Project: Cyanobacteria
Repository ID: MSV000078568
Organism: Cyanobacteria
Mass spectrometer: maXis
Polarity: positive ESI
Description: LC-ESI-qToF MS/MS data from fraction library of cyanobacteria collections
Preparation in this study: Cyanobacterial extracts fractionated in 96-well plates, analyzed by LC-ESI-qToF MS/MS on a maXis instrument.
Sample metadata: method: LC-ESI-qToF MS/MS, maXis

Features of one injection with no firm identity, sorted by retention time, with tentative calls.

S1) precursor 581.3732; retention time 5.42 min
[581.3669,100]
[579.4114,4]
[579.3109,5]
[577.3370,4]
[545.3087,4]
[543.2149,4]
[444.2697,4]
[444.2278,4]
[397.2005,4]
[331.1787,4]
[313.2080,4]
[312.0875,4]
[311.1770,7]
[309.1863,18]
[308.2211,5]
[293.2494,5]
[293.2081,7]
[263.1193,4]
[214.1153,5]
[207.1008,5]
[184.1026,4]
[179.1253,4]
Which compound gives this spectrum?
Likely formula C30H54O9 ([M+Na]+, ion C30H54NaO9+). This ion alone may not settle the call. Confidence 0.71.
Fragment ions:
  581.3669 = C30H54NaO9+ precursor
  331.1787 = C16H27O7+
  309.1863 = C21H25O2+
  293.2494 = C19H33O2+

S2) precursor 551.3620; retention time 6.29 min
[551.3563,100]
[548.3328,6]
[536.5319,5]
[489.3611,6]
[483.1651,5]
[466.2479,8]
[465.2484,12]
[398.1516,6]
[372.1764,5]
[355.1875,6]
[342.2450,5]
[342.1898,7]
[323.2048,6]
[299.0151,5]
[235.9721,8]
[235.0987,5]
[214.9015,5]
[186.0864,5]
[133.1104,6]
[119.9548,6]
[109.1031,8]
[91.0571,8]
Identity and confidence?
Best ion formula, uncertain: C29H52NaO8+. This ion alone may not settle the call.

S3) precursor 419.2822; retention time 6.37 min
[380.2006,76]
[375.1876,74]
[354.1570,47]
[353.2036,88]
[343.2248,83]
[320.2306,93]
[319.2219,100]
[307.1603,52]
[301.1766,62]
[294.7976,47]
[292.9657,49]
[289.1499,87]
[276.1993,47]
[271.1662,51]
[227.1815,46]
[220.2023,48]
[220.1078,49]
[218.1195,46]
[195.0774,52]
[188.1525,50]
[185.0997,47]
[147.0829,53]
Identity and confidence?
Best ion formula, uncertain: C23H40NaO5+. This ion alone may not settle the call.

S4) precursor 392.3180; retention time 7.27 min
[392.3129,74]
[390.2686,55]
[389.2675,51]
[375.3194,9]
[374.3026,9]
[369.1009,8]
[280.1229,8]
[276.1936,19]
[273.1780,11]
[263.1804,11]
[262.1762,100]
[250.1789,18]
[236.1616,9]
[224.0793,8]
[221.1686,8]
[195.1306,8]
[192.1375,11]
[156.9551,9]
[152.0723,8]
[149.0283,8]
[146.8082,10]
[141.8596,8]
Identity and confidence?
Best ion formula, uncertain: C24H42NO3+. A better scan would help confirm this. Some main peaks are unassigned, so the spectrum may be mixed.

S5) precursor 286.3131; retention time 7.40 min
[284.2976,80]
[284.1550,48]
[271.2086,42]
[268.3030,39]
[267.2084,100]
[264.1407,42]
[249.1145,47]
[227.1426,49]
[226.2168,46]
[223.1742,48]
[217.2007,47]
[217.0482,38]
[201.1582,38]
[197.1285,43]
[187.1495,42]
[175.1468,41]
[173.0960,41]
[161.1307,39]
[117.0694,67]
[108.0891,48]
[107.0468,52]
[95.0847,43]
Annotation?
Best ion formula, uncertain: C18H40NO+. A better scan would help confirm this.

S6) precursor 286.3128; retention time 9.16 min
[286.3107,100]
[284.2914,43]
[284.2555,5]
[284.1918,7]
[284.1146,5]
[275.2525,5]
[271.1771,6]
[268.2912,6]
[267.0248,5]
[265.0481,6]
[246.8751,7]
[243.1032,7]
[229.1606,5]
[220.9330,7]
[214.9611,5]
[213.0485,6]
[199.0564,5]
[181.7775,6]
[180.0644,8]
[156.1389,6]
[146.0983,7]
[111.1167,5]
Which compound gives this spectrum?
The ion is C18H40NO+. A better scan would help confirm this.

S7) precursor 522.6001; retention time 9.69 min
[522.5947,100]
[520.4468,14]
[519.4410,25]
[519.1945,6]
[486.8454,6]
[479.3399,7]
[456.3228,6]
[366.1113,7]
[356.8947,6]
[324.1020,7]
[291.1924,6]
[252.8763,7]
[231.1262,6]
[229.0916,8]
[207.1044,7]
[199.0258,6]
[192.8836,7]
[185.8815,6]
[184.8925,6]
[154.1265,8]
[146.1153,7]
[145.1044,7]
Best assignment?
Best ion formula, uncertain: C36H76N+. A better scan would help confirm this.

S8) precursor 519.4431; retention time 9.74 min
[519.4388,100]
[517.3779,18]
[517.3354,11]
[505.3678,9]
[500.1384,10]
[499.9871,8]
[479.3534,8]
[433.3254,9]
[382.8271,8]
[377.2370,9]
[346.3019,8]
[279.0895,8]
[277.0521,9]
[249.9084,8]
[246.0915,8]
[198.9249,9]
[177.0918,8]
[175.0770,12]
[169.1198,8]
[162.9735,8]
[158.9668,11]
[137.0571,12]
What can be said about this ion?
Best ion formula, uncertain: C33H59O4+. This ion alone may not settle the call.

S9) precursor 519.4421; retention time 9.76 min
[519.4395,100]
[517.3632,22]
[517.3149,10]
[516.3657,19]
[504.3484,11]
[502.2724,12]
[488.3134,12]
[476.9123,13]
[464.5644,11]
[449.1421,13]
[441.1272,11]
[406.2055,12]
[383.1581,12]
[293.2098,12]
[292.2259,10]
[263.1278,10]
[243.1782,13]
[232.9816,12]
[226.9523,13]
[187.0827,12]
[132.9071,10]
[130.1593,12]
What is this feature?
Best ion formula, uncertain: C33H59O4+. This ion alone may not settle the call. Some main peaks are unassigned, so the spectrum may be mixed.

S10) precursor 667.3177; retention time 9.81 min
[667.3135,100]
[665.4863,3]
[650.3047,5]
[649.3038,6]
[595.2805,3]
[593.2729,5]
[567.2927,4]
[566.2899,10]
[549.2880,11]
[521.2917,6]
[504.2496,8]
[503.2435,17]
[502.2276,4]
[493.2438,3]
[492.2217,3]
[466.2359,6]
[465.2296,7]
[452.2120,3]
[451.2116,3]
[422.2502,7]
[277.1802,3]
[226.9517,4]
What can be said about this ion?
Likely formula C38H42N4O7 ([M+H]+, ion C38H43N4O7+). A better scan would help confirm this. Confidence 0.80.
Ranked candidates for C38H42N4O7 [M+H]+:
  C=Cc1c(C)c2cc3nc(c4c5nc(cc6[nH]c(cc1[nH]2)c(C)c6CC)C(C)=C5C(=O)OC4(O)C(=O)OCC)C(CCC(=O)OCC)C3C, p=0.32
  COC(=O)CCC1=C(C)C2=NC1=CC1=NC(=Cc3[nH]c(c(=C(C)O)c3C)=CC3=NC(=C2)C(CCC(=O)OC)=C3C)C(C)=C1CCC(=O)OC, p=0.04
  CCOC(=O)CC(O)=c1c(C)c2[nH]c1=CC1=NC(=CC3=NC(=CC4=NC(=C2)C(C)=C4CCC(=O)OC)C(CCC(=O)OC)=C3C)C(C)=C1C, p=0.03
  other, p=0.61
Fragment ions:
  667.3135 = C38H43N4O7+ precursor
  649.3038 = C38H41N4O6+ loss of H2O
  595.2805 = C36H39N2O6+ loss of C2H4N2O
  593.2729 = C35H37N4O5+ loss of C3H6O2
  492.2217 = C32H30NO4+
  277.1802 = C17H25O3+

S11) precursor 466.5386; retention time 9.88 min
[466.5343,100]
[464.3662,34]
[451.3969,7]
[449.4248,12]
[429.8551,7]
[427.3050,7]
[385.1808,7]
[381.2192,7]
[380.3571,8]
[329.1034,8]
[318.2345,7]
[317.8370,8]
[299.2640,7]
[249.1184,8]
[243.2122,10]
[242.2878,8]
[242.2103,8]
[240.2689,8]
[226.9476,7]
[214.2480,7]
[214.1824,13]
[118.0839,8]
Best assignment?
Best ion formula, uncertain: C32H68N+. A better scan would help confirm this.

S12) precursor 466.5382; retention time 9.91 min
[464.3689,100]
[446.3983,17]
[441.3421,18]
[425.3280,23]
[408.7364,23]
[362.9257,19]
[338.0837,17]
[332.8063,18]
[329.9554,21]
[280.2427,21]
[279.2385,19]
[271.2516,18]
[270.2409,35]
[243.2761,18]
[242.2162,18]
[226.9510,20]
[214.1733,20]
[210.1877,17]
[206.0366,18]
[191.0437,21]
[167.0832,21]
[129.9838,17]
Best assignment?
Best ion formula, uncertain: C32H68N+. A better scan would help confirm this.

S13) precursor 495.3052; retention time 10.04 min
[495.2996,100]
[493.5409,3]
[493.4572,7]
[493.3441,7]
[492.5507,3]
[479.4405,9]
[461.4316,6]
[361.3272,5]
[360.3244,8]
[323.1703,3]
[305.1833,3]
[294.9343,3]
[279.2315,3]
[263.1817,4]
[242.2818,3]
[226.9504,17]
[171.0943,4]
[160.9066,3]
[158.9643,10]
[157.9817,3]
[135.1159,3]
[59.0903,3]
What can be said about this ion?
Best ion formula, uncertain: C29H45NaO3P+. This ion alone may not settle the call.

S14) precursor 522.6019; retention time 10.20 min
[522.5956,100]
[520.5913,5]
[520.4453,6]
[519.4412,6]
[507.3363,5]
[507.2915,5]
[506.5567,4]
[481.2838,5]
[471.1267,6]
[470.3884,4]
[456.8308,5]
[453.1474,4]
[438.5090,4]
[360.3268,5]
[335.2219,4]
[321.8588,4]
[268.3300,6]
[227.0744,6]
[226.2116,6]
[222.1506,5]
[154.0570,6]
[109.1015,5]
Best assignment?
Best ion formula, uncertain: C36H76N+. A better scan would help confirm this.

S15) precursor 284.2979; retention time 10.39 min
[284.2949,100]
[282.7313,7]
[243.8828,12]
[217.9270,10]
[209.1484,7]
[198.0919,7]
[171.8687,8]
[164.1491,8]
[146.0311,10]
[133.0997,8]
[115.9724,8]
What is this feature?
Best ion formula, uncertain: C18H38NO+. A better scan would help confirm this.

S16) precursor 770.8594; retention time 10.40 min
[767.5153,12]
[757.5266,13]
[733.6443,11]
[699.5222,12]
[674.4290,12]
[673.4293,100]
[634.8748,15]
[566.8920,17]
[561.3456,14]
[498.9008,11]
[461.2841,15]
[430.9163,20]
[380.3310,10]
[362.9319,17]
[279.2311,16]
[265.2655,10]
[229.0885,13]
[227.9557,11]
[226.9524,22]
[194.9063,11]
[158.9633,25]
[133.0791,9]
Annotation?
Probably not a sample metabolite as such: salt cluster ion, C11H7O18F6Na10+. A better scan would help confirm this. Confidence 0.77.

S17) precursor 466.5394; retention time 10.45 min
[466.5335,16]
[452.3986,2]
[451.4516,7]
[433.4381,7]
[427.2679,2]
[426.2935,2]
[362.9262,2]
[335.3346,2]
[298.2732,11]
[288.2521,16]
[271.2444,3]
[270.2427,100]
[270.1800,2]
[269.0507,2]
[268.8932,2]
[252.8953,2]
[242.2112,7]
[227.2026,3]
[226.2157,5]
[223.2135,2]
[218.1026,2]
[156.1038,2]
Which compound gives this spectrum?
Best ion formula, uncertain: C32H68N+. A better scan would help confirm this. Some main peaks are unassigned, so the spectrum may be mixed.

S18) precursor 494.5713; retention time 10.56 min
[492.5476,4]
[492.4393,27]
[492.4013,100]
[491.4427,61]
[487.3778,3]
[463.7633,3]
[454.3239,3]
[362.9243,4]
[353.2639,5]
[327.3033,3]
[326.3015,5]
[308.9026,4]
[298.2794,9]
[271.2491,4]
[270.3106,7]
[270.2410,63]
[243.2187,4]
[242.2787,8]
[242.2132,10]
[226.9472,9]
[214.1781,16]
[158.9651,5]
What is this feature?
Best ion formula, uncertain: C34H72N+. A better scan would help confirm this.

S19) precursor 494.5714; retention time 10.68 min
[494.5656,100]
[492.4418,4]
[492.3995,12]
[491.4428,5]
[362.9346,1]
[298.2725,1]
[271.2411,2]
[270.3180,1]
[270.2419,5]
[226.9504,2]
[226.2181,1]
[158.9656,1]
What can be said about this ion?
Best ion formula, uncertain: C34H72N+. A better scan would help confirm this.

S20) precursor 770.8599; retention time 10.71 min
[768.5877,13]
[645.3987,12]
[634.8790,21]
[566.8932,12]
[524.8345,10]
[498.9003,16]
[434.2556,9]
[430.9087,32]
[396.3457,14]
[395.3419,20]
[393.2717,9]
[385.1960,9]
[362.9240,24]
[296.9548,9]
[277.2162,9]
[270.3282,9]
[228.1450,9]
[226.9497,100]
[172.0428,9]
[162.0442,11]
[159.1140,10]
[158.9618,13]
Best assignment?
Probably not a sample metabolite as such: salt cluster ion, C11H7O18F6Na10+. A better scan would help confirm this. Confidence 0.82.

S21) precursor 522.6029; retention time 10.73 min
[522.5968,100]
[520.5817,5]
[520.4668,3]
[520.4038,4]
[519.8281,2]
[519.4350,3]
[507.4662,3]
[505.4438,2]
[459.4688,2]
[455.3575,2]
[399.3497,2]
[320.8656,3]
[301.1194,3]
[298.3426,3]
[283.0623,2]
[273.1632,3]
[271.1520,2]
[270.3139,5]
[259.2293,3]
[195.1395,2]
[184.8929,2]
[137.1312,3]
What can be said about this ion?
Best ion formula, uncertain: C36H76N+. A better scan would help confirm this.

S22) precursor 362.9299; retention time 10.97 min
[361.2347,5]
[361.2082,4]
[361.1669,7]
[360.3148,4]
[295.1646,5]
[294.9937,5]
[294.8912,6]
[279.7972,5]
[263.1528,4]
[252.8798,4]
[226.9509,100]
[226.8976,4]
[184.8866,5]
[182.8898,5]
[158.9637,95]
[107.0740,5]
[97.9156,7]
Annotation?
Reads as inorganic or metal-containing ion. Confidence 0.80.
